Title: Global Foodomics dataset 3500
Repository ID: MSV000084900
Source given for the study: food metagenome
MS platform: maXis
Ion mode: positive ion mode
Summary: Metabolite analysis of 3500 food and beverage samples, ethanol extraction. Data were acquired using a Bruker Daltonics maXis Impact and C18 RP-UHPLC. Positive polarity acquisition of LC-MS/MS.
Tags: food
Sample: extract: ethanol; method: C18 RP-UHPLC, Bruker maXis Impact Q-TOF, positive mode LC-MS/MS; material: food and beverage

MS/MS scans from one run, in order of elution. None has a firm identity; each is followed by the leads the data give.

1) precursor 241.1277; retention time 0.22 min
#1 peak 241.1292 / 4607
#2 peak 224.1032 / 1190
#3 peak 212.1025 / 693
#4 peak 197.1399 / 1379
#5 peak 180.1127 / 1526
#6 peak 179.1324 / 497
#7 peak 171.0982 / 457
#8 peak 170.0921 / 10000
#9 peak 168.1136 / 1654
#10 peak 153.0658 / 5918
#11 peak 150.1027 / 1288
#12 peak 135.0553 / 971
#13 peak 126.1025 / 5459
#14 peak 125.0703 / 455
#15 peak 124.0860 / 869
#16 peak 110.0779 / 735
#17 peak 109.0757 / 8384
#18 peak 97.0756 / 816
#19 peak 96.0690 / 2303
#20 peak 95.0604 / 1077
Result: Fragments with one fitting formula: 170.0921 C7H12N3O2+, 153.0658 C7H9N2O2+, 126.1025 C6H12N3+, 124.0860 C6H10N3+, 109.0757 C6H9N2+, 97.0756 C5H9N2+, 95.0604 C5H7N2+. No formula scored well. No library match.

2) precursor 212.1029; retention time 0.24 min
#1 peak 212.1030 / 886 C9H14N3O3+ precursor
#2 peak 170.0922 / 870 C7H12N3O2+ (C2H2O lost)
#3 peak 168.1129 / 450 C8H14N3O+ (CO2 lost)
#4 peak 166.0974 / 822 C8H12N3O+ (CH2O2 lost)
#5 peak 153.0654 / 3530 C7H9N2O2+ from *C(Cc1cncn1C)C(=O)O
#6 peak 135.0544 / 925 C7H7N2O+ (C2H7NO2 lost)
#7 peak 126.1020 / 902 C6H12N3+ (C3H2O3 lost)
#8 peak 124.0863 / 1044 C6H10N3+ (C3H4O3 lost)
#9 peak 110.0781 / 500
#10 peak 109.0760 / 10000 C6H9N2+
#11 peak 107.0606 / 612 C6H7N2+
#12 peak 97.0755 / 564 C5H9N2+ from *Cc1cncn1C
#13 peak 96.0681 / 4937
#14 peak 95.0606 / 2637 C5H7N2+ from *Cc1cncn1C
Result: [M+H]+ of C9H13N3O3, probably N-Acetyl-3-methylhistidine, CC(=O)NC(Cc1cncn1C)C(=O)O. Class: Carboxylic acids and derivatives. Estimated probability 0.78.
Chance of each structure for C9H13N3O3 [M+H]+: N-Acetyl-3-methylhistidine, CC(=O)NC(Cc1cncn1C)C(=O)O (0.78); N-Acetyl-1-methyl-histidine, CC(=O)NC(Cc1cn(C)cn1)C(=O)O (0.03); none of these (0.19)

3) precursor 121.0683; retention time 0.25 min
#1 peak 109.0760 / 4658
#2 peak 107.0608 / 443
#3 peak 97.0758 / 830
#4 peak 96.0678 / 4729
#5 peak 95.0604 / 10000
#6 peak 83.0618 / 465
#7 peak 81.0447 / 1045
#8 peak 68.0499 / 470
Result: No formula scored well. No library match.

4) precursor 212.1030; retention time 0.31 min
#1 peak 212.1030 / 1274 C9H14N3O3+ precursor
#2 peak 170.0926 / 1224 C7H12N3O2+ (C2H2O lost)
#3 peak 168.1128 / 538 C8H14N3O+ (CO2 lost)
#4 peak 166.0971 / 1044 C8H12N3O+ (CH2O2 lost)
#5 peak 153.0656 / 3562 C7H9N2O2+ from *C(Cc1cncn1C)C(=O)O
#6 peak 135.0551 / 1223 C7H7N2O+ (C2H7NO2 lost)
#7 peak 126.1030 / 1224 C6H12N3+ (C3H2O3 lost)
#8 peak 124.0861 / 1141 C6H10N3+ (C3H4O3 lost)
#9 peak 110.0788 / 524
#10 peak 109.0760 / 10000 C6H9N2+
#11 peak 107.0595 / 565 C6H7N2+
#12 peak 97.0748 / 581
#13 peak 96.0683 / 4521
#14 peak 95.0605 / 2374 C5H7N2+ from *Cc1cncn1C
Result: [M+H]+ of C9H13N3O3, probably N-Acetyl-3-methylhistidine, CC(=O)NC(Cc1cncn1C)C(=O)O. Class: Carboxylic acids and derivatives. Estimated probability 0.78.
Chance of each structure for C9H13N3O3 [M+H]+: N-Acetyl-3-methylhistidine, CC(=O)NC(Cc1cncn1C)C(=O)O (0.78); N-Acetyl-1-methyl-histidine, CC(=O)NC(Cc1cn(C)cn1)C(=O)O (0.03); none of these (0.19)

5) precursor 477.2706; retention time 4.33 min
#1 peak 477.2706 / 10000 C24H37N4O6+ precursor
#2 peak 459.2596 / 317 C24H35N4O5+ (H2O lost)
#3 peak 433.2776 / 377
#4 peak 405.1782 / 367 C19H25N4O6+ (C5H12 lost)
#5 peak 242.1328 / 367
#6 peak 241.1294 / 3472 C10H17N4O3+
#7 peak 240.1190 / 265 C7H18N3O6+
#8 peak 237.1342 / 258 C11H17N4O2+
#9 peak 224.1014 / 651
#10 peak 219.1375 / 360 C14H19O2+
#11 peak 197.1430 / 602
#12 peak 195.1396 / 490
#13 peak 170.0925 / 2063 C7H12N3O2+
#14 peak 153.0677 / 403
#15 peak 126.1012 / 380
#16 peak 109.0731 / 443
Result: C24H37N4O6+; most likely C24H36N4O6 as [M+H]+. No structure assigned. Estimated probability 0.74.

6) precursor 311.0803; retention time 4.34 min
#1 peak 311.0802 / 2927 C12H15N4O4S+ precursor
#2 peak 245.1046 / 1193
#3 peak 230.0805 / 417
#4 peak 218.0234 / 955 C6H8N3O4S+ from *S(=O)(=O)Nc1cc(OC)nc(OC)n1
#5 peak 173.0586 / 876
#6 peak 157.0803 / 606
#7 peak 156.0763 / 10000 C6H10N3O2+ from *Nc1cc(OC)nc(OC)n1
#8 peak 156.0110 / 3228 C6H6NO2S+ from *S(=O)(=O)c1ccc(N)cc1
#9 peak 155.0683 / 1066 C6H9N3O2+•
#10 peak 154.0587 / 1143
#11 peak 141.0514 / 529
#12 peak 108.0443 / 3398 C6H6NO+
#13 peak 92.0492 / 645 C6H6N+ from *c1ccc(N)cc1
Result: [M+H]+ of C12H14N4O4S, probably Sulfadimethoxine, COc1cc(NS(=O)(=O)c2ccc(N)cc2)nc(OC)n1. Class: Benzene and substituted derivatives. Estimated probability 0.79.
Chance of each structure for C12H14N4O4S [M+H]+: Sulfadimethoxine, COc1cc(NS(=O)(=O)c2ccc(N)cc2)nc(OC)n1 (0.79); sulphamoprine, COc1cc(OC)nc(NS(=O)(=O)c2ccc(N)cc2)n1 (0.09); Sulfadoxine, COc1ncnc(NS(=O)(=O)c2ccc(N)cc2)c1OC (0.05); none of these (0.07)

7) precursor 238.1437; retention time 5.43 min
#1 peak 238.1427 / 1187 C13H20NO3+ precursor
#2 peak 179.1251 / 1047
#3 peak 178.1222 / 10000 C11H16NO+ (C2H4O2 lost)
#4 peak 150.1275 / 418 C10H16N+ (C3H4O3 lost)
#5 peak 148.0752 / 1958 C9H10NO+ (C4H10O2 lost)
#6 peak 137.0956 / 418 C9H13O+
#7 peak 136.1115 / 2778 C9H14N+
#8 peak 119.0845 / 605 C9H11+
#9 peak 109.0649 / 726 C7H9O+
Result: C13H20NO3+; most likely C13H19NO3 as [M+H]+. No structure assigned. Estimated probability 0.86.

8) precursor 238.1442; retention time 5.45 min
#1 peak 238.1416 / 1241 C13H20NO3+ precursor
#2 peak 179.1241 / 1031
#3 peak 178.1225 / 10000 C11H16NO+ (C2H4O2 lost)
#4 peak 162.0909 / 516 C10H12NO+ (C3H8O2 lost)
#5 peak 150.1256 / 470
#6 peak 149.0808 / 523
#7 peak 148.0751 / 3162 C9H10NO+ (C4H10O2 lost)
#8 peak 137.1124 / 445
#9 peak 137.0950 / 654 C9H13O+
#10 peak 136.1111 / 3975 C9H14N+
#11 peak 121.0882 / 654
#12 peak 119.0840 / 673
#13 peak 109.0631 / 1025
#14 peak 108.0799 / 491 C7H10N+
#15 peak 91.0527 / 434
Result: C13H20NO3+; most likely C13H19NO3 as [M+H]+. No structure assigned. This scan alone may not settle the call. Estimated probability 0.83.

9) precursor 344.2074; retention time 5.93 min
#1 peak 196.1400 / 1812
#2 peak 195.1378 / 10000 C12H19O2+
#3 peak 191.1438 / 534 C13H19O+
#4 peak 167.1429 / 1836 C11H19O+
#5 peak 151.1481 / 2424 C11H19+
#6 peak 149.1313 / 1425 C11H17+
#7 peak 139.0745 / 1984 C8H11O2+
#8 peak 109.0992 / 1141
#9 peak 107.0857 / 450 C8H11+
Result: Ion formula probably C17H30NO6+. Estimated probability 0.62.

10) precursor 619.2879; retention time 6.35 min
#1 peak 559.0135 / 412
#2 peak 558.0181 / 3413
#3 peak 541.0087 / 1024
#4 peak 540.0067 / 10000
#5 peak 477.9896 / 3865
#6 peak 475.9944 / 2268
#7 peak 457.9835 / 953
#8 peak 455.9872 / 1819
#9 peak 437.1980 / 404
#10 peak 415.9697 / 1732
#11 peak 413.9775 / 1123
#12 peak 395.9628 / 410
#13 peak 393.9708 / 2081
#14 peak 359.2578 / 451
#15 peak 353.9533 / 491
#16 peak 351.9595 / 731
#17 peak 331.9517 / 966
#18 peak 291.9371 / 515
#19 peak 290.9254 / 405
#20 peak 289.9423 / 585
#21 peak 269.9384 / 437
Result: Ion formula probably C27H49NaO12P+. This scan alone may not settle the call. Much of the strong signal is not assigned to this ion.

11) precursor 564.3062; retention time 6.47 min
#1 peak 564.3056 / 2957 C28H48NNaO7P+ precursor
#2 peak 506.2357 / 2139
#3 peak 505.2342 / 6831 C25H39NaO7P+ (C3H9N lost)
#4 peak 382.2457 / 767
#5 peak 381.2394 / 2449
#6 peak 360.2649 / 853
#7 peak 359.2583 / 3735 C23H35O3+
#8 peak 240.1019 / 767 C15H14NO2+
#9 peak 184.0748 / 428
#10 peak 171.1157 / 437 C13H15+
#11 peak 164.9915 / 631 C2H7NaO5P+
#12 peak 146.9816 / 10000 C2H5NaO4P+
#13 peak 131.0858 / 522 C10H11+
#14 peak 121.1012 / 403 C9H13+
#15 peak 119.0832 / 469
#16 peak 104.1078 / 418 C5H14NO+
#17 peak 91.0545 / 441 C7H7+
Result: Likely the lipid LPC 20:5 (C28H48NO7P, [M+Na]+). Estimated probability 0.83.

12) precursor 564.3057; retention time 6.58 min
#1 peak 564.3041 / 776 C28H48NNaO7P+ precursor
#2 peak 507.2317 / 475
#3 peak 506.2384 / 3052
#4 peak 505.2326 / 10000 C25H39NaO7P+ (C3H9N lost)
#5 peak 505.1348 / 444
#6 peak 381.2522 / 448 C20H39NaO3P+
#7 peak 184.0723 / 479
#8 peak 146.9808 / 1836 C2H5NaO4P+
#9 peak 104.1068 / 1909 C5H14NO+
Result: Likely the lipid LPC 20:5 (C28H48NO7P, [M+Na]+). Estimated probability 0.73.

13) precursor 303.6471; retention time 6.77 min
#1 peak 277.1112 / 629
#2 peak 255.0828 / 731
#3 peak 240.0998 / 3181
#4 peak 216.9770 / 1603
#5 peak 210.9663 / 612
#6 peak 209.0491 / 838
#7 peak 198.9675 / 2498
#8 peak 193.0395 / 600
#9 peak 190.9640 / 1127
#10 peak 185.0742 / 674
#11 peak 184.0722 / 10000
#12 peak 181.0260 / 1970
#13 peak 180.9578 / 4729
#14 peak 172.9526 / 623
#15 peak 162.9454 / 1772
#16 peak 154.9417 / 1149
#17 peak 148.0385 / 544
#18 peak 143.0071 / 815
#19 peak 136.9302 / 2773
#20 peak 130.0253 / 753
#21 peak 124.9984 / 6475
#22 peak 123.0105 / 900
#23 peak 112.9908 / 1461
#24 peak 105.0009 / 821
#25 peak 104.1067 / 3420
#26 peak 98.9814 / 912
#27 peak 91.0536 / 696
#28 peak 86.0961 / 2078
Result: Fragments with one fitting formula: 91.0536 C7H7+, 86.0961 C5H12N+. No formula scored well. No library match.

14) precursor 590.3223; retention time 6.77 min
#1 peak 590.3217 / 2627 C30H50NNaO7P+ precursor
#2 peak 533.2574 / 409
#3 peak 532.2499 / 2507
#4 peak 531.2482 / 7339 C27H41NaO7P+ (C3H9N lost)
#5 peak 503.1873 / 405
#6 peak 408.2630 / 872
#7 peak 407.2571 / 2888
#8 peak 386.2771 / 1122
#9 peak 385.2744 / 4109 C25H37O3+
#10 peak 367.1956 / 546
#11 peak 240.0992 / 784
#12 peak 184.0709 / 540
#13 peak 164.9927 / 643 C2H7NaO5P+
#14 peak 146.9817 / 10000 C2H5NaO4P+
#15 peak 104.1064 / 632 C5H14NO+
#16 peak 86.0961 / 594 C5H12N+
Result: A weak lead: LPC 22:6, C30H50NO7P, [M+Na]+. Estimated probability 0.67.

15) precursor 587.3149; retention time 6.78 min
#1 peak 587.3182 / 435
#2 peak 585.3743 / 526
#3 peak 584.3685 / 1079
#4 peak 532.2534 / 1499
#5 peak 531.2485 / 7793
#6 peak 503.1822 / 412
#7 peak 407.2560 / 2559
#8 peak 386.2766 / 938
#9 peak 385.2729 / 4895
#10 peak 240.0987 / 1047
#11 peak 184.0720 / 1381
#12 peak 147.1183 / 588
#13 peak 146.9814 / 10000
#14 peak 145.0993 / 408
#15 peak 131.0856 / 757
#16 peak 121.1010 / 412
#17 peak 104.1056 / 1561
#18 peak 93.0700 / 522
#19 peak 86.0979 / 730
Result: Fragments with one fitting formula: 131.0856 C10H11+, 93.0700 C7H9+. No formula scored well. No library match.
